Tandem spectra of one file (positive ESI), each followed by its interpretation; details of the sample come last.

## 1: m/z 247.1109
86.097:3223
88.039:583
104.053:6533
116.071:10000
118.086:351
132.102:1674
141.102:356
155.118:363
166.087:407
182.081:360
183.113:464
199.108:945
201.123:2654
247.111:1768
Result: [M+H]+ of C10H18N2O3S; probably Methionylproline, CSCCC(N)C(=O)N1CCCC1C(=O)O or a near isomer. Class: Carboxylic acids and derivatives. (p = 0.70). It comes off at 0.8 min.
Peak formulas, by exact mass: 86.097 = C5H12N+ | 88.039 = C3H6NO2+ | 104.053 = C4H10NS+ | 116.071 = C5H10NO2+ | 132.102 = C6H14NO2+ | 166.087 = C9H12NO2+ | 183.113 = C9H15N2O2+ | 199.108 = C9H15N2O3+ | 201.123 = C9H17N2O3+ | 247.111 = C10H19N2O3S+ precursor
Possible structures for C10H18N2O3S [M+H]+ (probability): Methionylproline, CSCCC(N)C(=O)N1CCCC1C(=O)O, p=70% | other, p=30%

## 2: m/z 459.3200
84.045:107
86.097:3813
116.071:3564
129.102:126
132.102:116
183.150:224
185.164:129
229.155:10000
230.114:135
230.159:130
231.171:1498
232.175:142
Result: Small ions: 116.071 C5H10NO2+, 86.097 C5H12N+. Commonly read as 86.097 (leucine or isoleucine immonium), though other structures fit. It comes off at 0.9 min.

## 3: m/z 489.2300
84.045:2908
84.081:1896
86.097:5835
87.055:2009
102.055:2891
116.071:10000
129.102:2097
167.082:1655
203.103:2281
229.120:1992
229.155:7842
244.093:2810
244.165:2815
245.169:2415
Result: Ion formula probably C19H33N6O9+. This ion alone may not settle the call. (p = 0.54). It comes off at 1.0 min.
Peak formulas, by exact mass: 84.045 = C4H6NO+ | 84.081 = C5H10N+ | 86.097 = C5H12N+ | 87.055 = C3H7N2O+ | 102.055 = C4H8NO2+ | 116.071 = C5H10NO2+ | 129.102 = C6H13N2O+ | 167.082 = C8H11N2O2+ | 203.103 = C8H15N2O4+ | 229.120 = C11H13N6+ | 229.155 = C11H21N2O3+ | 244.093 = C9H14N3O5+ | 244.165 = C11H22N3O3+

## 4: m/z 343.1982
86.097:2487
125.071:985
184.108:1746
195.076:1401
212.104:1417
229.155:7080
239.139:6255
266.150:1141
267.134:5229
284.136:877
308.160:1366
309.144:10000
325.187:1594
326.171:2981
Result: Ion formula probably C15H27N4O5+. (p = 0.77). It comes off at 1.1 min.
Peak formulas, by exact mass: 86.097 = C5H12N+ | 125.071 = C6H9N2O+ | 184.108 = C8H14N3O2+ | 195.076 = C9H11N2O3+ | 212.104 = C9H14N3O3+ | 229.155 = C11H21N2O3+ | 239.139 = C12H19N2O3+ | 266.150 = C13H20N3O3+ | 267.134 = C13H19N2O4+ | 308.160 = C15H22N3O4+ | 325.187 = C15H25N4O4+ | 326.171 = C15H24N3O5+

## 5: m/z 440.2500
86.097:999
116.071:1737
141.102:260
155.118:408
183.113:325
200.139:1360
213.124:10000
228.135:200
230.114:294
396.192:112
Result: Likely formula C20H33N5O6 ([M+H]+, ion C20H34N5O6+). (p = 0.83). It comes off at 1.1 min.
Peak formulas, by exact mass: 86.097 = C5H12N+ | 116.071 = C5H10NO2+ | 155.118 = C8H15N2O+ | 200.139 = C9H18N3O2+ | 213.124 = C10H17N2O3+
Possible structures for C20H33N5O6 [M+H]+ (probability): CCC(C)C(NC(=O)C(N)CC(N)=O)C(=O)N1CCCC1C(=O)N1CCCC1C(=O)O (in silico), p=13% | other, p=87%

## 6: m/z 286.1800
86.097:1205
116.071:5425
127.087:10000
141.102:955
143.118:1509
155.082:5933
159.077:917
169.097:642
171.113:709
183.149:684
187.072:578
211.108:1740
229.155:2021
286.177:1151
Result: Small ions: 116.071 C5H10NO2+, 86.097 C5H12N+. It comes off at 1.2 min.

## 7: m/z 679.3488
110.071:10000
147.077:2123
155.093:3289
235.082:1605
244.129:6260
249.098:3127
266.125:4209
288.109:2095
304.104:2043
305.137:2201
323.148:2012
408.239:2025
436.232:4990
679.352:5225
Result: Small ions: 155.093 C6H11N4O+, 147.077 C5H11N2O3+, 110.071 C5H8N3+. Commonly read as 110.071 (histidine immonium), though other structures fit. It comes off at 1.2 min.

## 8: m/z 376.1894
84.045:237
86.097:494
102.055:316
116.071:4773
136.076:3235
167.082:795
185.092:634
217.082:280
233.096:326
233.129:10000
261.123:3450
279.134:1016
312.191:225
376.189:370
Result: [M+H]+ of C19H25N3O5; probably Pro-Tyr-Pro, O=C(NC(Cc1ccc(O)cc1)C(=O)N1CCCC1C(=O)O)C1CCCN1 or a near isomer. (p = 0.72). It comes off at 1.4 min.
Peak formulas, by exact mass: 86.097 = C5H12N+ | 116.071 = C5H10NO2+ | 136.076 = C8H10NO+ | 167.082 = C8H11N2O2+ | 185.092 = C8H13N2O3+ | 233.129 = C13H17N2O2+ | 261.123 = C14H17N2O3+ | 279.134 = C14H19N2O4+ | 376.189 = C19H26N3O5+ precursor
Possible structures for C19H25N3O5 [M+H]+ (probability): Pro-Tyr-Pro, O=C(NC(Cc1ccc(O)cc1)C(=O)N1CCCC1C(=O)O)C1CCCN1, p=72% | other, p=28%

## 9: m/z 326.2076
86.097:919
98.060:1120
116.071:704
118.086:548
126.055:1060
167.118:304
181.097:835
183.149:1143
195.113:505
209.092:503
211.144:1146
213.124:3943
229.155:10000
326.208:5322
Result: Tentatively Pro-Pro-Ile, CCC(C)C(NC(=O)C1CCCN1C(=O)C1CCCN1)C(=O)O or a related isomer (C16H27N3O4, [M+H]+). Class: Polypeptides. (p = 0.50). It comes off at 1.5 min.
Peak formulas, by exact mass: 86.097 = C5H12N+ | 98.060 = C5H8NO+ | 116.071 = C5H10NO2+ | 118.086 = C5H12NO2+ | 126.055 = C6H8NO2+ | 181.097 = C9H13N2O2+ | 183.149 = C10H19N2O+ | 195.113 = C10H15N2O2+ | 209.092 = C10H13N2O3+ | 211.144 = C11H19N2O2+ | 213.124 = C10H17N2O3+ | 229.155 = C11H21N2O3+ | 326.208 = C16H28N3O4+ precursor
Possible structures for C16H27N3O4 [M+H]+ (probability): Pro-Ile-Pro, CCC(C)C(NC(=O)C1CCCN1)C(=O)N1CCCC1C(=O)O, p=20% | Pro-Pro-Ile, CCC(C)C(NC(=O)C1CCCN1C(=O)C1CCCN1)C(=O)O, p=11% | Pro-Leu-Pro, CC(C)CC(NC(=O)C1CCCN1)C(=O)N1CCCC1C(=O)O, p=8% | Pro-Pro-Leu, CC(C)CC(NC(=O)C1CCCN1C(=O)C1CCCN1)C(=O)O, p=5% | other, p=56%

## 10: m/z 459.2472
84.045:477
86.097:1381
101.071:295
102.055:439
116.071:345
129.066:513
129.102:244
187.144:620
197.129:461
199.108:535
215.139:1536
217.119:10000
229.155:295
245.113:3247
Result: Small ions: 129.066 C5H9N2O2+, 86.097 C5H12N+. It comes off at 1.5 min.

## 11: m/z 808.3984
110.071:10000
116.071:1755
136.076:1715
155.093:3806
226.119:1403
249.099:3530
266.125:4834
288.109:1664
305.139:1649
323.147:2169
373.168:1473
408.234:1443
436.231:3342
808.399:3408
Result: Small ions: 155.093 C6H11N4O+, 136.076 C8H10NO+, 116.071 C5H10NO2+, 110.071 C5H8N3+. Commonly read as 136.076 (tyrosine immonium), 110.071 (histidine immonium), though other structures fit. It comes off at 1.6 min.

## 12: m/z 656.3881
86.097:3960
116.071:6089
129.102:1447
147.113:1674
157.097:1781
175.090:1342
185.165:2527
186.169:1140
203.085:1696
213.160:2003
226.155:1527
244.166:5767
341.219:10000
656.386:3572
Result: Small ions: 157.097 C7H13N2O2+, 147.113 C6H15N2O2+, 129.102 C6H13N2O+, 116.071 C5H10NO2+, 86.097 C5H12N+. Commonly read as 86.097 (leucine or isoleucine immonium), though other structures fit. Candidate ion formulas, none certain: C31H54N5O10+ 0.28. It comes off at 1.6 min.

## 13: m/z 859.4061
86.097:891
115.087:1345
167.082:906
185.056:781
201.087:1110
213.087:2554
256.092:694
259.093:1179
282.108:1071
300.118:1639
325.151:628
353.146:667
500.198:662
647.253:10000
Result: Small ions: 167.082 C8H11N2O2+, 115.087 C5H11N2O+, 86.097 C5H12N+. It comes off at 1.7 min.

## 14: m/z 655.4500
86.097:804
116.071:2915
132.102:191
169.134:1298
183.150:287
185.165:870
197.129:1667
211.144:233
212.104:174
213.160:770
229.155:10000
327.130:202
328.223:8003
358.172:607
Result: Small ions: 169.134 C9H17N2O+, 116.071 C5H10NO2+, 86.097 C5H12N+. It comes off at 1.9 min.

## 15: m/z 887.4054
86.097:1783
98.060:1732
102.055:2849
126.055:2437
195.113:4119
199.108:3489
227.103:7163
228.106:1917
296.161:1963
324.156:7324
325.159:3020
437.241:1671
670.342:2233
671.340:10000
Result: Small ions: 126.055 C6H8NO2+, 102.055 C4H8NO2+, 98.060 C5H8NO+, 86.097 C5H12N+. Commonly read as 86.097 (leucine or isoleucine immonium), though other structures fit. It comes off at 1.9 min.

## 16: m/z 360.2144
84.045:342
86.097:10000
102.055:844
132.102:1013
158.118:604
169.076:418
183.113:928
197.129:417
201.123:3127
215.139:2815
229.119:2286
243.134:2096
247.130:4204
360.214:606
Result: Ion formula probably C16H30N3O6+. (p = 0.71). It comes off at 2.0 min.
Peak formulas, by exact mass: 86.097 = C5H12N+ | 102.055 = C4H8NO2+ | 132.102 = C6H14NO2+ | 158.118 = C8H16NO2+ | 169.076 = C11H9N2+ | 183.113 = C9H15N2O2+ | 197.129 = C10H17N2O2+ | 201.123 = C9H17N2O3+ | 215.139 = C10H19N2O3+ | 229.119 = C10H17N2O4+ | 243.134 = C11H19N2O4+ | 247.130 = C10H19N2O5+ | 360.214 = C16H30N3O6+ precursor

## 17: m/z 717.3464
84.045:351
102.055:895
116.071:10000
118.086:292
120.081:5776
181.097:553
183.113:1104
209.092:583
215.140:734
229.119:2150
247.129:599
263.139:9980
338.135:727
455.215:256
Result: Small ions: 120.081 C8H10N+, 116.071 C5H10NO2+, 102.055 C4H8NO2+. Commonly read as 120.081 (phenylalanine immonium), though other structures fit. It comes off at 2.0 min.

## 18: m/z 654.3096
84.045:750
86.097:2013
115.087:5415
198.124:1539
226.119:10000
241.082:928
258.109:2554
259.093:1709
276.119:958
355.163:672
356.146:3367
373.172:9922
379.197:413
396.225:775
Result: Likely formula C28H43N7O11 ([M+H]+, ion C28H44N7O11+). Class: Polypeptides. (p = 0.84). It comes off at 2.0 min.
Peak formulas, by exact mass: 84.045 = C4H6NO+ | 86.097 = C5H12N+ | 115.087 = C5H11N2O+ | 198.124 = C9H16N3O2+ | 226.119 = C10H16N3O3+ | 241.082 = C10H13N2O5+ | 258.109 = C10H16N3O5+ | 259.093 = C10H15N2O6+ | 276.119 = C10H18N3O6+ | 396.225 = C18H30N5O5+

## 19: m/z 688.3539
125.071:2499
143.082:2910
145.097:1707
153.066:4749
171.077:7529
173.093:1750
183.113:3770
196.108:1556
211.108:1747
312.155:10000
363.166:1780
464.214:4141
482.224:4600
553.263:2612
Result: Small ions: 173.093 C7H13N2O3+, 171.077 C7H11N2O3+, 153.066 C7H9N2O2+, 145.097 C6H13N2O2+, 143.082 C6H11N2O2+, 125.071 C6H9N2O+. It comes off at 2.1 min.

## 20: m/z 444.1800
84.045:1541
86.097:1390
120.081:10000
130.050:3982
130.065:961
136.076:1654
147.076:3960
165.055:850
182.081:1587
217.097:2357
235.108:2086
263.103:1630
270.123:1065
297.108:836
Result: Small ions: 147.076 C5H11N2O3+, 136.076 C8H10NO+, 130.065 C9H8N+, 130.050 C5H8NO3+, 120.081 C8H10N+, 86.097 C5H12N+, 84.045 C4H6NO+. Commonly read as 136.076 (tyrosine immonium), 120.081 (phenylalanine immonium), 84.045 (glutamate or glutamine fragment), though other structures fit. Candidate ion formulas, none certain: C19H30N3O7S+ 0.22. It comes off at 2.1 min.

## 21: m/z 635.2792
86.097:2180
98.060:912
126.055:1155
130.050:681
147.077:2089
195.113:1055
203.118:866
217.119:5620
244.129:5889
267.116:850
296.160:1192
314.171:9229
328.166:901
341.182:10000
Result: Small ions: 147.077 C5H11N2O3+, 130.050 C5H8NO3+, 126.055 C6H8NO2+, 98.060 C5H8NO+, 86.097 C5H12N+. Commonly read as 86.097 (leucine or isoleucine immonium), though other structures fit. Candidate ion formulas, none certain: C26H43N4O14+ 0.16. It comes off at 2.2 min.

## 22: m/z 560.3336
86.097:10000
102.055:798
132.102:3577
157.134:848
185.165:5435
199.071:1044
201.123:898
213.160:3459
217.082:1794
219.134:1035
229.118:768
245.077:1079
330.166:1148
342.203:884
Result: Small ions: 157.134 C8H17N2O+, 132.102 C6H14NO2+, 102.055 C4H8NO2+, 86.097 C5H12N+. Commonly read as 86.097 (leucine or isoleucine immonium), though other structures fit. Candidate ion formulas, none certain: C30H46N3O7+ 0.47. It comes off at 2.2 min.

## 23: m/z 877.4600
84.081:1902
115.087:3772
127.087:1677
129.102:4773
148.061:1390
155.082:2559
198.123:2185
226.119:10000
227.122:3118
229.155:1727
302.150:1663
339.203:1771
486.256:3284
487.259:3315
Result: Small ions: 155.082 C7H11N2O2+, 129.102 C6H13N2O+, 127.087 C6H11N2O+, 115.087 C5H11N2O+, 84.081 C5H10N+. Commonly read as 84.081 (lysine or pipecolate immonium), though other structures fit. It comes off at 2.2 min.

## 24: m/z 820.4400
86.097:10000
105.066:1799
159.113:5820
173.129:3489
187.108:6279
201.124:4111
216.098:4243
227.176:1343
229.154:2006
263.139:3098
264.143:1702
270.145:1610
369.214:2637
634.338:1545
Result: Small ions: 173.129 C8H17N2O2+, 159.113 C7H15N2O2+, 105.066 C3H9N2O2+, 86.097 C5H12N+. Commonly read as 86.097 (leucine or isoleucine immonium), though other structures fit. It comes off at 2.3 min.

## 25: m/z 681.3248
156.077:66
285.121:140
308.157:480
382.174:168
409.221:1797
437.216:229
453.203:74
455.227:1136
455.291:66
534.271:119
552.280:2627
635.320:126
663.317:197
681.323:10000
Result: Tentatively CC(NC(=O)C(N)C(C)C)C(=O)N1CCCC1C(=O)NC(Cc1ccccc1)C(=O)N1CCCC1C(=O)NC(CCC(=O)O)C(=O)O or a related isomer (C32H46N6O9, [M+Na]+). (p = 0.51). It comes off at 2.4 min.
Peak formulas, by exact mass: 382.174 = C19H25N3NaO4+ | 552.280 = C27H39N5NaO6+ | 681.323 = C32H46N6NaO9+ precursor
Possible structures for C32H46N6O9 [M+Na]+ (probability): CC(NC(=O)C(N)C(C)C)C(=O)N1CCCC1C(=O)NC(Cc1ccccc1)C(=O)N1CCCC1C(=O)NC(CCC(=O)O)C(=O)O, p=35% | other, p=65%

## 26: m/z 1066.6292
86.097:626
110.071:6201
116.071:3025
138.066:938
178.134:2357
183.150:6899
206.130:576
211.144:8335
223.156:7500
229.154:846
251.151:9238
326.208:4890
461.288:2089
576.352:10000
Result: Small ions: 138.066 C6H8N3O+, 116.071 C5H10NO2+, 110.071 C5H8N3+, 86.097 C5H12N+. Commonly read as 110.071 (histidine immonium), though other structures fit. It comes off at 2.4 min.

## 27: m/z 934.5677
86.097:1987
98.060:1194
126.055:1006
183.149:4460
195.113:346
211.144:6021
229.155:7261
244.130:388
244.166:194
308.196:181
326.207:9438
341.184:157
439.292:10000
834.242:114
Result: Small ions: 126.055 C6H8NO2+, 98.060 C5H8NO+, 86.097 C5H12N+. Commonly read as 86.097 (leucine or isoleucine immonium), though other structures fit. It comes off at 2.4 min.

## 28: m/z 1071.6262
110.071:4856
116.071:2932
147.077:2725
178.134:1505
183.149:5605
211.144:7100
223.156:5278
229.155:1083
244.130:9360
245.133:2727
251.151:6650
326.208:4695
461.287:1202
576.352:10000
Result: Small ions: 147.077 C5H11N2O3+, 116.071 C5H10NO2+, 110.071 C5H8N3+. Commonly read as 110.071 (histidine immonium), though other structures fit. It comes off at 2.4 min.

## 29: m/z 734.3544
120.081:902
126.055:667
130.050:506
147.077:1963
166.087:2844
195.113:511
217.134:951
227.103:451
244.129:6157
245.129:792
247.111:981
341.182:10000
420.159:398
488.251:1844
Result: Likely formula C34H51N7O9S ([M+H]+, ion C34H52N7O9S+). (p = 0.73). It comes off at 2.5 min.
Peak formulas, by exact mass: 120.081 = C8H10N+ | 126.055 = C6H8NO2+ | 130.050 = C5H8NO3+ | 147.077 = C5H11N2O3+ | 195.113 = C10H15N2O2+ | 217.134 = C13H17N2O+ | 227.103 = C10H15N2O4+ | 244.129 = C10H18N3O4+ | 245.129 = C14H17N2O2+ | 341.182 = C15H25N4O5+

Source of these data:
Organism or sample type: Bacillus cereus
Mass spectrometer: Q Exactive
Preparation in this study: Solid LB culture, 48 h; LC-MS/MS on a Q Exactive.
Sample metadata: strain: AH187; time: 48 h; medium: LB agar; genotype: wild type
Dataset: Baccereus
